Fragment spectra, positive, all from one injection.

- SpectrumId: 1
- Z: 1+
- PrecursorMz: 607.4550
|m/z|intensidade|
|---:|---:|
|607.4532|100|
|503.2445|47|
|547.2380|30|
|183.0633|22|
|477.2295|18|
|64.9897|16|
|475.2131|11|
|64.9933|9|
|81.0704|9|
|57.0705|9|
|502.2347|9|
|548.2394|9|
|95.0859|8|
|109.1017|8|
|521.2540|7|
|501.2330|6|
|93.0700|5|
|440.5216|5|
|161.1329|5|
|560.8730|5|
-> Small ions: 161.1329 C12H17+, 109.1017 C8H13+, 95.0859 C7H11+, 93.0700 C7H9+, 81.0704 C6H9+, 57.0705 C4H9+. Elutes at 569 s.

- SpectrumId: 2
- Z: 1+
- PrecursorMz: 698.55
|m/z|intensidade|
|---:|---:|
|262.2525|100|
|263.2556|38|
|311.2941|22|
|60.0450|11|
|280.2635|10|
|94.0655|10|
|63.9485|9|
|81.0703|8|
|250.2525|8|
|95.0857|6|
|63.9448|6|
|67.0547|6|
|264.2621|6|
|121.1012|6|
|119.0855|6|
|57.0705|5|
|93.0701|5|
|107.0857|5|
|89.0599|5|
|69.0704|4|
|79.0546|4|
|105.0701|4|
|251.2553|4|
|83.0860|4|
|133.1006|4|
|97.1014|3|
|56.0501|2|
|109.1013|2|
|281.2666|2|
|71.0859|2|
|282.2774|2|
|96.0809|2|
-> Small ions: 119.0855 C9H11+, 107.0857 C8H11+, 95.0857 C7H11+, 94.0655 C6H8N+, 93.0701 C7H9+, 81.0703 C6H9+, 67.0547 C5H7+, 60.0450 C2H6NO+, 57.0705 C4H9+. Elutes at 547 s.

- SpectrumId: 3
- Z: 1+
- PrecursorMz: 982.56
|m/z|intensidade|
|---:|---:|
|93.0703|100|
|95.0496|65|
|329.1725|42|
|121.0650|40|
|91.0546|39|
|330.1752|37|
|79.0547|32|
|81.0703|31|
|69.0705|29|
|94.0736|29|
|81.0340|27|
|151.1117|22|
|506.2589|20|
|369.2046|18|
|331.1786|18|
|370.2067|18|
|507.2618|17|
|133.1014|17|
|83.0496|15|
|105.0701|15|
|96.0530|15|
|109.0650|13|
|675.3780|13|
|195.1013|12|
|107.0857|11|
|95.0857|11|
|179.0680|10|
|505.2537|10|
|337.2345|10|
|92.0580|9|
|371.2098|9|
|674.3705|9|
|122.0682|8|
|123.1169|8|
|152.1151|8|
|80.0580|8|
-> Small ions: 107.0857 C8H11+, 105.0701 C8H9+, 95.0857 C7H11+, 95.0496 C6H7O+, 93.0703 C7H9+, 91.0546 C7H7+, 83.0496 C5H7O+, 81.0703 C6H9+, 81.0340 C5H5O+, 79.0547 C6H7+, 69.0705 C5H9+. Commonly read as 91.0546 (benzyl or tropylium), though other structures fit. Elutes at 557 s.

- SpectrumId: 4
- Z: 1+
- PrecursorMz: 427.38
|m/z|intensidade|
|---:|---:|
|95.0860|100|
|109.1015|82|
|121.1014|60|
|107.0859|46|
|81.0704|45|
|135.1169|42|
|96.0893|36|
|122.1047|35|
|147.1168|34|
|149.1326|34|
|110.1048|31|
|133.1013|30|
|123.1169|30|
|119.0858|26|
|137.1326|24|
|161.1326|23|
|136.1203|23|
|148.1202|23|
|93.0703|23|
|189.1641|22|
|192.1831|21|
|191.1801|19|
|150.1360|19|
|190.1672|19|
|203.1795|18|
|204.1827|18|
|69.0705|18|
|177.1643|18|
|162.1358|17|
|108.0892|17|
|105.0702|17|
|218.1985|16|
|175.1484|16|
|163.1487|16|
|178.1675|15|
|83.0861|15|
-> Small ions: 163.1487 C12H19+, 161.1326 C12H17+, 149.1326 C11H17+, 137.1326 C10H17+, 119.0858 C9H11+, 109.1015 C8H13+, 107.0859 C8H11+, 105.0702 C8H9+, 95.0860 C7H11+, 93.0703 C7H9+, 83.0861 C6H11+, 81.0704 C6H9+, 69.0705 C5H9+. Elutes at 569 s.

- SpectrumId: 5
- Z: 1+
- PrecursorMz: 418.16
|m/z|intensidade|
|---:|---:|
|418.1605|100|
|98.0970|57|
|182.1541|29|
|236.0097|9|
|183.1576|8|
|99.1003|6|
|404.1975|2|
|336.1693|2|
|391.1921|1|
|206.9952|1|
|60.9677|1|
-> Tentatively CC(C)CC(=O)N1CCCC(COc2cccc3c2C(N)=NS(=O)(=O)N3)C1 (C18H26N4O4S, [M+Na]+). The selected precursor is its M+1 isotope peak. Elutes at 570 s.

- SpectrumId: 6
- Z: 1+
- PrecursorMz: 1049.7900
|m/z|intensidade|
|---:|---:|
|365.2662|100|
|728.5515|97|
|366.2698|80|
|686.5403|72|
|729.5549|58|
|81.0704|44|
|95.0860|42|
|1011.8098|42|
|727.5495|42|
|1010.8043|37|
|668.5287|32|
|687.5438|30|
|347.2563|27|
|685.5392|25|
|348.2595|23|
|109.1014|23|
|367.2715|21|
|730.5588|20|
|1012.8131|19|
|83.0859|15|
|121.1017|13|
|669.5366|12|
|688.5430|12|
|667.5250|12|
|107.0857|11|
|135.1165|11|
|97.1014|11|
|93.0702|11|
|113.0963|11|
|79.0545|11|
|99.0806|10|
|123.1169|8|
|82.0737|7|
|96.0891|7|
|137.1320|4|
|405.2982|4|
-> Small ions: 109.1014 C8H13+, 107.0857 C8H11+, 97.1014 C7H13+, 95.0860 C7H11+, 93.0702 C7H9+, 83.0859 C6H11+, 81.0704 C6H9+, 79.0545 C6H7+. Elutes at 582 s.

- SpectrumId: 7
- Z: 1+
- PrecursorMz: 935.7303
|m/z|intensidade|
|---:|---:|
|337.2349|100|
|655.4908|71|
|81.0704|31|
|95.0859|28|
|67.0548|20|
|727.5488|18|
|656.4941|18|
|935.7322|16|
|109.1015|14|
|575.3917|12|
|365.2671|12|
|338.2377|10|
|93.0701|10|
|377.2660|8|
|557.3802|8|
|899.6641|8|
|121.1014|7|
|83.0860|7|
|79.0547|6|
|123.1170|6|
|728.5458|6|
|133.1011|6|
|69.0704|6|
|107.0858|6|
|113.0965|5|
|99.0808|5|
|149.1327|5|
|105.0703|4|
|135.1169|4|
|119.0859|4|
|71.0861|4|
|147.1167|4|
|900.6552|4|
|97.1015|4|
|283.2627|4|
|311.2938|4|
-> Small ions: 113.0965 C7H13O+, 109.1015 C8H13+, 107.0858 C8H11+, 95.0859 C7H11+, 93.0701 C7H9+, 83.0860 C6H11+, 81.0704 C6H9+, 79.0547 C6H7+, 69.0704 C5H9+, 67.0548 C5H7+. Elutes at 579 s.

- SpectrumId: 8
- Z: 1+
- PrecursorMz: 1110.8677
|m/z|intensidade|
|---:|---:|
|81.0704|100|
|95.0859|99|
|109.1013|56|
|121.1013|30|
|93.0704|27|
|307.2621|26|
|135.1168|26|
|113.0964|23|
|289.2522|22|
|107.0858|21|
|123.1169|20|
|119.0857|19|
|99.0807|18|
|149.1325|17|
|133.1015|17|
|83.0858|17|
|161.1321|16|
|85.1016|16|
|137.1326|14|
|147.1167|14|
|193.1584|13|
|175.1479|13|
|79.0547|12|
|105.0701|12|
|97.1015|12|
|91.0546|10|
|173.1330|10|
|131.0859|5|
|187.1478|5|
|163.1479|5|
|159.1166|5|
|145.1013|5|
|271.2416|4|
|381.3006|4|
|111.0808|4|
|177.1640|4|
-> Small ions: 173.1330 C13H17+, 163.1479 C12H19+, 161.1321 C12H17+, 149.1325 C11H17+, 137.1326 C10H17+, 131.0859 C10H11+, 119.0857 C9H11+, 113.0964 C7H13O+, 109.1013 C8H13+, 107.0858 C8H11+, 105.0701 C8H9+, 97.1015 C7H13+, 95.0859 C7H11+, 93.0704 C7H9+, 91.0546 C7H7+, 85.1016 C6H13+, 83.0858 C6H11+, 81.0704 C6H9+, 79.0547 C6H7+. Elutes at 533 s.

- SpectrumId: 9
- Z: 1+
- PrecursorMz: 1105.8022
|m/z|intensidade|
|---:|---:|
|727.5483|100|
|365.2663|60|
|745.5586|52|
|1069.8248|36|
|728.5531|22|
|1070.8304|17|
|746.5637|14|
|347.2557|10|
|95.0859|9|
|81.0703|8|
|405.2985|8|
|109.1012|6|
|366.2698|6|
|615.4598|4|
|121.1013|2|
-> Small ions: 109.1012 C8H13+, 95.0859 C7H11+, 81.0703 C6H9+. Elutes at 581 s.

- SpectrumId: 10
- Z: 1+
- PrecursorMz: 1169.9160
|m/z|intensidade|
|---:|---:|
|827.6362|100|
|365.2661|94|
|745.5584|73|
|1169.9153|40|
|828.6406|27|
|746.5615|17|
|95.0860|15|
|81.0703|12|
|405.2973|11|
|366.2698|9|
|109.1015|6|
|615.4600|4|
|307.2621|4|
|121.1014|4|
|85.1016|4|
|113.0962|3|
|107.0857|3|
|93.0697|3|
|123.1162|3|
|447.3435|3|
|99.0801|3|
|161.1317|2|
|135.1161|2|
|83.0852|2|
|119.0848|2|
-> Small ions: 109.1015 C8H13+, 95.0860 C7H11+, 81.0703 C6H9+. Elutes at 567 s.

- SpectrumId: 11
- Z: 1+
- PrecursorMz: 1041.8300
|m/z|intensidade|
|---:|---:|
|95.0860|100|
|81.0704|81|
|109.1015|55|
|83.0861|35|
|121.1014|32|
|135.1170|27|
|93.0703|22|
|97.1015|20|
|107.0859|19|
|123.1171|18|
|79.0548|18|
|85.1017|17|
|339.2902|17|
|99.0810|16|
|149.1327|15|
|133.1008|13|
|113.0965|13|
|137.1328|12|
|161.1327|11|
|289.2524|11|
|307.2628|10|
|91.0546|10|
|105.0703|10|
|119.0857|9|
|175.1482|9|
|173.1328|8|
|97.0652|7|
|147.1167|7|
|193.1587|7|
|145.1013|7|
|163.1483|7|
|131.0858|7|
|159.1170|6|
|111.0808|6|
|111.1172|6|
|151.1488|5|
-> Small ions: 173.1328 C13H17+, 163.1483 C12H19+, 161.1327 C12H17+, 151.1488 C11H19+, 149.1327 C11H17+, 137.1328 C10H17+, 131.0858 C10H11+, 119.0857 C9H11+, 113.0965 C7H13O+, 111.1172 C8H15+, 111.0808 C7H11O+, 109.1015 C8H13+, 107.0859 C8H11+, 105.0703 C8H9+, 99.0810 C6H11O+, 97.1015 C7H13+, 97.0652 C6H9O+, 95.0860 C7H11+, 93.0703 C7H9+, 91.0546 C7H7+, 85.1017 C6H13+, 83.0861 C6H11+, 81.0704 C6H9+, 79.0548 C6H7+. Elutes at 581 s.

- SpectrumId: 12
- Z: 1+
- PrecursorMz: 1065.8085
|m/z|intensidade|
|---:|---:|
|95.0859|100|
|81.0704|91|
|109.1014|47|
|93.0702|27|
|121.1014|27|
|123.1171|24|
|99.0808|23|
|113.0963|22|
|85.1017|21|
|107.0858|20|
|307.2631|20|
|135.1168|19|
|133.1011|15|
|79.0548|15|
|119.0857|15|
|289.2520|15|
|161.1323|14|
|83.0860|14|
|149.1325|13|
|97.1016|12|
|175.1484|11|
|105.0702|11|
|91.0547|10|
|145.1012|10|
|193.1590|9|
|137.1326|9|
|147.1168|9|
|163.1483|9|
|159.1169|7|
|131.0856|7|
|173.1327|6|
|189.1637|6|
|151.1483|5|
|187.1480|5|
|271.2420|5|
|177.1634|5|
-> Small ions: 173.1327 C13H17+, 163.1483 C12H19+, 161.1323 C12H17+, 151.1483 C11H19+, 149.1325 C11H17+, 137.1326 C10H17+, 131.0856 C10H11+, 119.0857 C9H11+, 109.1014 C8H13+, 107.0858 C8H11+, 105.0702 C8H9+, 99.0808 C6H11O+, 97.1016 C7H13+, 95.0859 C7H11+, 93.0702 C7H9+, 91.0547 C7H7+, 85.1017 C6H13+, 83.0860 C6H11+, 81.0704 C6H9+, 79.0548 C6H7+. Elutes at 532 s.

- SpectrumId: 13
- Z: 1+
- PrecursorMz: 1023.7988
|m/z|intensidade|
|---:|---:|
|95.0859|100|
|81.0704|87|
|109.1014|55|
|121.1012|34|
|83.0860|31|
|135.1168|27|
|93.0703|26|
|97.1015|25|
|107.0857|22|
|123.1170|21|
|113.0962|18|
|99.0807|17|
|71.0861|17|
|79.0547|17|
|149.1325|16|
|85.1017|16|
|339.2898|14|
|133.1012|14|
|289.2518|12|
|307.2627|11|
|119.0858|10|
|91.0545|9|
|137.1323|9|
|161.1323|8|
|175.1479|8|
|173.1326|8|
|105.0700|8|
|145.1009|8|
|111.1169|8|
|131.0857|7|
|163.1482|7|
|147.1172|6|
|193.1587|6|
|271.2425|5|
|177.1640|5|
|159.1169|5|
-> Small ions: 173.1326 C13H17+, 163.1482 C12H19+, 161.1323 C12H17+, 149.1325 C11H17+, 137.1323 C10H17+, 131.0857 C10H11+, 119.0858 C9H11+, 111.1169 C8H15+, 109.1014 C8H13+, 107.0857 C8H11+, 105.0700 C8H9+, 97.1015 C7H13+, 95.0859 C7H11+, 93.0703 C7H9+, 91.0545 C7H7+, 85.1017 C6H13+, 83.0860 C6H11+, 81.0704 C6H9+, 79.0547 C6H7+, 71.0861 C5H11+. Elutes at 582 s.

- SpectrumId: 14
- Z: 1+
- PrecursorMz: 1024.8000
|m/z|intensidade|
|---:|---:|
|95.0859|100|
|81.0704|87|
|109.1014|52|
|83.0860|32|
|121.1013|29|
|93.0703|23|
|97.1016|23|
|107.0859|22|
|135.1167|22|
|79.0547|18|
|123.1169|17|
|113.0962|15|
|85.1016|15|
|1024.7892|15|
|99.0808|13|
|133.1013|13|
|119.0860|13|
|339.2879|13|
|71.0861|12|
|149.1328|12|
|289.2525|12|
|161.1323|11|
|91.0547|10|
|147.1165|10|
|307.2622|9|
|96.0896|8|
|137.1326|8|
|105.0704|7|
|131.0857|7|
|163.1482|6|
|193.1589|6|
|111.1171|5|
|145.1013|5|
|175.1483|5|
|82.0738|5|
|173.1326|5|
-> Small ions: 163.1482 C12H19+, 161.1323 C12H17+, 149.1328 C11H17+, 137.1326 C10H17+, 131.0857 C10H11+, 119.0860 C9H11+, 111.1171 C8H15+, 109.1014 C8H13+, 107.0859 C8H11+, 105.0704 C8H9+, 99.0808 C6H11O+, 97.1016 C7H13+, 95.0859 C7H11+, 93.0703 C7H9+, 91.0547 C7H7+, 85.1016 C6H13+, 83.0860 C6H11+, 81.0704 C6H9+, 79.0547 C6H7+, 71.0861 C5H11+. Elutes at 580 s.

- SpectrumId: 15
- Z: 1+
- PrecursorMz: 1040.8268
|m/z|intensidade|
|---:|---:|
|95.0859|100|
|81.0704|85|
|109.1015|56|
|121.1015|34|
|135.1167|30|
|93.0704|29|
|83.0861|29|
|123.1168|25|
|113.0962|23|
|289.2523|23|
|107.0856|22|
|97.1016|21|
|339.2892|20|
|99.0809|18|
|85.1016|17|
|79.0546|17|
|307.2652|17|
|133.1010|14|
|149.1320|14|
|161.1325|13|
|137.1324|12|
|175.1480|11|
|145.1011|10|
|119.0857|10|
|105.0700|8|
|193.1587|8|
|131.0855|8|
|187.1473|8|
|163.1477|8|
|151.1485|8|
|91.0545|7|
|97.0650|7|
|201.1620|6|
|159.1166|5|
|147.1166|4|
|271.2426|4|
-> Small ions: 163.1477 C12H19+, 161.1325 C12H17+, 151.1485 C11H19+, 149.1320 C11H17+, 137.1324 C10H17+, 131.0855 C10H11+, 119.0857 C9H11+, 109.1015 C8H13+, 107.0856 C8H11+, 105.0700 C8H9+, 99.0809 C6H11O+, 97.1016 C7H13+, 95.0859 C7H11+, 93.0704 C7H9+, 91.0545 C7H7+, 85.1016 C6H13+, 83.0861 C6H11+, 81.0704 C6H9+, 79.0546 C6H7+. Elutes at 580 s.

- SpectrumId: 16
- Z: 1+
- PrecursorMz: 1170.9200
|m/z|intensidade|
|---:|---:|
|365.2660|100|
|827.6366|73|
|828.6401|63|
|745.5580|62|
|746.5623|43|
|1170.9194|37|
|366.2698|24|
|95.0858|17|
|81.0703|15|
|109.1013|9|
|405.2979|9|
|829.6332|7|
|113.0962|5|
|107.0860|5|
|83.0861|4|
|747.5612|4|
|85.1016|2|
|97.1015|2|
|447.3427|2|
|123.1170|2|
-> Small ions: 109.1013 C8H13+, 95.0858 C7H11+, 81.0703 C6H9+. Elutes at 565 s.

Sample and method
Organism: Euphorbiaceae
MS platform: Q-Exactive Plus
Preparation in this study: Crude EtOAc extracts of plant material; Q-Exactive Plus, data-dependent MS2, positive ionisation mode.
Run details: material: plant crude extract; extract: ethyl acetate; method: Q-Exactive Plus, ddMS2, positive mode; setting: New Caledonia
Study: New Caledonian Euphorbiaceae part1
Tags: euphorbiaceae, new-caledonia
